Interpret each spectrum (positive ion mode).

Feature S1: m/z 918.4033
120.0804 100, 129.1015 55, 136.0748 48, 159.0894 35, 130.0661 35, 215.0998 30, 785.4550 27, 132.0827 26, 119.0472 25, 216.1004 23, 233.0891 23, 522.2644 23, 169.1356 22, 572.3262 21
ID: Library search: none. No formula scored well. By mass alone: 120.0804 C8H10N+. Possible markers: 120.0804 (phenylalanine immonium). RT 5.9 min.

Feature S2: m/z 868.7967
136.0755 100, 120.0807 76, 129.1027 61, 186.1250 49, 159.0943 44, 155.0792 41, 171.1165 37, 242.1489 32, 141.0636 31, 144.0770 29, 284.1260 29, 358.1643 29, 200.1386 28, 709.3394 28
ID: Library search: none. No formula scored well. By mass alone: 171.1165 C13H15+, 129.1027 C6H13N2O+, 120.0807 C8H10N+. Possible markers: 120.0807 (phenylalanine immonium). RT 9.8 min.

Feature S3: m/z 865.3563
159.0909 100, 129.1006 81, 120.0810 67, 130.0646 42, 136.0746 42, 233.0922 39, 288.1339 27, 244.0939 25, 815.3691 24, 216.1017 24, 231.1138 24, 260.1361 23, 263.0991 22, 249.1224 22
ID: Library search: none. No formula scored well. By mass alone: 130.0646 C9H8N+, 120.0810 C8H10N+. Possible markers: 130.0646 (indole methylene), 120.0810 (phenylalanine immonium). RT 13.6 min.

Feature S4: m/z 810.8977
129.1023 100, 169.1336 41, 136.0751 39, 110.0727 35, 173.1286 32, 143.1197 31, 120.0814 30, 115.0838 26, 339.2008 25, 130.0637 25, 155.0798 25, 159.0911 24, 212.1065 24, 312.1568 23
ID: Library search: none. No formula scored well. By mass alone: 120.0814 C8H10N+. Possible markers: 120.0814 (phenylalanine immonium). RT 5.7 min.

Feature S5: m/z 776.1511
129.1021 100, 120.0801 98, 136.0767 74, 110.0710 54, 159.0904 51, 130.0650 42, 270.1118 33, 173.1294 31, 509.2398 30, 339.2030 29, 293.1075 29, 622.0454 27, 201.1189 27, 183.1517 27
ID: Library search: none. No formula scored well. By mass alone: 130.0650 C9H8N+, 120.0801 C8H10N+. Possible markers: 130.0650 (indole methylene), 120.0801 (phenylalanine immonium). RT 5.7 min.

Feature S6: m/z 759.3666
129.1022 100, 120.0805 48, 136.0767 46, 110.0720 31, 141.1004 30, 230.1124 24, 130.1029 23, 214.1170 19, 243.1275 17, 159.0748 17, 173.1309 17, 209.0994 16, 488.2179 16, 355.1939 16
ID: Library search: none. No formula scored well. By mass alone: 120.0805 C8H10N+. Possible markers: 120.0805 (phenylalanine immonium). RT 5.8 min.

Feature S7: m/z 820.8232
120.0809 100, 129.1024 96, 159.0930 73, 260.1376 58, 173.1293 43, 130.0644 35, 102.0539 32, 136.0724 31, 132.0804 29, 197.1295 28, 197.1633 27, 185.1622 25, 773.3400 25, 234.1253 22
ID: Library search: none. No formula scored well. By mass alone: 132.0804 C9H10N+, 120.0809 C8H10N+, 102.0539 C4H8NO2+. Possible markers: 120.0809 (phenylalanine immonium). RT 13.6 min.

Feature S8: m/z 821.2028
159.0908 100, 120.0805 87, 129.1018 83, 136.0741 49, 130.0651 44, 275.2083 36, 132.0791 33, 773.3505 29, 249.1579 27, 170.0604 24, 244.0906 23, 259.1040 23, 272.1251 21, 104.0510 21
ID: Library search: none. No formula scored well. By mass alone: 130.0651 C9H8N+, 120.0805 C8H10N+. Possible markers: 130.0651 (indole methylene), 120.0805 (phenylalanine immonium). RT 13.6 min.

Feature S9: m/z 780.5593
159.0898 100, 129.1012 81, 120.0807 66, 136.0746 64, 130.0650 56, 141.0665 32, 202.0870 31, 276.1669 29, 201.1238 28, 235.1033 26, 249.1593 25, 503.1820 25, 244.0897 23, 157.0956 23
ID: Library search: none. No formula scored well. By mass alone: 130.0650 C9H8N+, 120.0807 C8H10N+. Possible markers: 130.0650 (indole methylene), 120.0807 (phenylalanine immonium). RT 17.6 min.

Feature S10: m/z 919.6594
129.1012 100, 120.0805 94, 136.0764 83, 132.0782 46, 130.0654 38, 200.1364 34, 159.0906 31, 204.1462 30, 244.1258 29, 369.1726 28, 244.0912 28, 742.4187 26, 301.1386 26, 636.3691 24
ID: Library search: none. No formula scored well. By mass alone: 136.0764 C8H10NO+, 130.0654 C9H8N+, 120.0805 C8H10N+. Possible markers: 136.0764 (tyrosine immonium), 130.0654 (indole methylene), 120.0805 (phenylalanine immonium). RT 9.8 min.

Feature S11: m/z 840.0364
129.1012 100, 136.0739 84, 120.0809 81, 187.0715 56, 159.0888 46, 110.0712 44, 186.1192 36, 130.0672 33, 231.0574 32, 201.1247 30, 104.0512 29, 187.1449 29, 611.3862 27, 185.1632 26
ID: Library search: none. No formula scored well. By mass alone: 120.0809 C8H10N+. Possible markers: 120.0809 (phenylalanine immonium). RT 9.7 min.

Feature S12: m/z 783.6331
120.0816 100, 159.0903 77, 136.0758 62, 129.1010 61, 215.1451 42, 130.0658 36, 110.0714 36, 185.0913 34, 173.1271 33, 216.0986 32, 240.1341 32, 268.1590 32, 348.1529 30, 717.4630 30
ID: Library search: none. No formula scored well. By mass alone: 130.0658 C9H8N+, 120.0816 C8H10N+. Possible markers: 130.0658 (indole methylene), 120.0816 (phenylalanine immonium). RT 13.7 min.

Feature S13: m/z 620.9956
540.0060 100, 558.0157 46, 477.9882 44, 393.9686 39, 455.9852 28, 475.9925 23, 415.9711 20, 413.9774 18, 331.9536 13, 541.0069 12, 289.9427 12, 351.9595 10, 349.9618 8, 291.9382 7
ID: Reads as inorganic or metal-containing ion. (p = 0.80). RT 14.1 min.

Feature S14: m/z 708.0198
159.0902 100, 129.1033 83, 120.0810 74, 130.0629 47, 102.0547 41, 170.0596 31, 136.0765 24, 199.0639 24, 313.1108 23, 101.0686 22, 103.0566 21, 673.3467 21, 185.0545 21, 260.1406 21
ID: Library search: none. No formula scored well. By mass alone: 136.0765 C8H10NO+, 120.0810 C8H10N+, 102.0547 C4H8NO2+. Possible markers: 136.0765 (tyrosine immonium), 120.0810 (phenylalanine immonium). RT 13.6 min.

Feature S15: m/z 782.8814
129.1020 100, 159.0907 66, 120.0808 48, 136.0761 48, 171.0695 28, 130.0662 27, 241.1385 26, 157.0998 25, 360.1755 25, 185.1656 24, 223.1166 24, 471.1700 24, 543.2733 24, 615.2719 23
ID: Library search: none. No formula scored well. By mass alone: 136.0761 C8H10NO+, 120.0808 C8H10N+. Possible markers: 136.0761 (tyrosine immonium), 120.0808 (phenylalanine immonium). RT 17.6 min.

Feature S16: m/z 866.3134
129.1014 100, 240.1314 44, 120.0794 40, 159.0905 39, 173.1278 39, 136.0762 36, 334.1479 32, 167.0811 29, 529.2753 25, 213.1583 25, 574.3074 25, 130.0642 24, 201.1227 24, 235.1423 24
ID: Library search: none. No formula scored well. By mass alone: 136.0762 C8H10NO+. Possible markers: 136.0762 (tyrosine immonium). RT 9.7 min.

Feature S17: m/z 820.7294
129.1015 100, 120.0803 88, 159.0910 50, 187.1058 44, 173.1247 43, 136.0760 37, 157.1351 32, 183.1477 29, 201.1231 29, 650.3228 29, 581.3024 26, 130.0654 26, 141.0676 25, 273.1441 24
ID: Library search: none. No formula scored well. By mass alone: 130.0654 C9H8N+, 120.0803 C8H10N+. Possible markers: 130.0654 (indole methylene), 120.0803 (phenylalanine immonium). RT 5.7 min.

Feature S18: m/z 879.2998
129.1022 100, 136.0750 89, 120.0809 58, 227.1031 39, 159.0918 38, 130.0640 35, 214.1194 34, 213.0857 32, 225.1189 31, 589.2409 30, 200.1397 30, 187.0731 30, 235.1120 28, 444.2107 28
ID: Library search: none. No formula scored well. By mass alone: 120.0809 C8H10N+. Possible markers: 120.0809 (phenylalanine immonium). RT 5.8 min.

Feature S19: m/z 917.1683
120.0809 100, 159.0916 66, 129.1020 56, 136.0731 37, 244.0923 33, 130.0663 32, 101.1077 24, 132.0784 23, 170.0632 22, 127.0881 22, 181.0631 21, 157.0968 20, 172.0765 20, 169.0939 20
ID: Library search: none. No formula scored well. By mass alone: 120.0809 C8H10N+, 101.1077 C5H13N2+. Possible markers: 120.0809 (phenylalanine immonium). RT 5.6 min.

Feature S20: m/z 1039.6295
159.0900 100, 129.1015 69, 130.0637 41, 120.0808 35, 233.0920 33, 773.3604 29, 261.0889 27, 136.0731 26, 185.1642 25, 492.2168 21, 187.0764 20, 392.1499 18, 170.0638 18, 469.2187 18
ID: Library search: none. No formula scored well. By mass alone: 120.0808 C8H10N+. Possible markers: 120.0808 (phenylalanine immonium). RT 5.6 min.

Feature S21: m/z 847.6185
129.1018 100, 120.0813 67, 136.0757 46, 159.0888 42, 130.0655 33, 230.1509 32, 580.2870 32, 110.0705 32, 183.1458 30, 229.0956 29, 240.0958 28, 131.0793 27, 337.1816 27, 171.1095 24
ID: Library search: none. No formula scored well. By mass alone: 130.0655 C9H8N+, 120.0813 C8H10N+. Possible markers: 130.0655 (indole methylene), 120.0813 (phenylalanine immonium). RT 5.7 min.

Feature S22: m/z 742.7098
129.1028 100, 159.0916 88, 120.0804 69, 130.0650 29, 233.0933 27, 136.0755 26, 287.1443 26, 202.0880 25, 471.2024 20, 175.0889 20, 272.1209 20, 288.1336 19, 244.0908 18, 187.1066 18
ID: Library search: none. No formula scored well. By mass alone: 130.0650 C9H8N+, 129.1028 C6H13N2O+, 120.0804 C8H10N+. Possible markers: 130.0650 (indole methylene), 120.0804 (phenylalanine immonium). RT 17.6 min.

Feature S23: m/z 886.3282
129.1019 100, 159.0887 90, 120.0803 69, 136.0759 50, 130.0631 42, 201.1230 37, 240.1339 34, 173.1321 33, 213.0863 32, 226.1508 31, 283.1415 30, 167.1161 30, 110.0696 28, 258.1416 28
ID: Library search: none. No formula scored well. By mass alone: 173.1321 C13H17+, 120.0803 C8H10N+. Possible markers: 120.0803 (phenylalanine immonium). RT 5.8 min.

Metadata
Instrument: maXis
Study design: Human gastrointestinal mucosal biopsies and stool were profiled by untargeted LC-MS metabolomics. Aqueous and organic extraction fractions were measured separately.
Sample metadata: run type: blank; method: aqueous extract, maXis
Dataset: Human dataset
MassIVE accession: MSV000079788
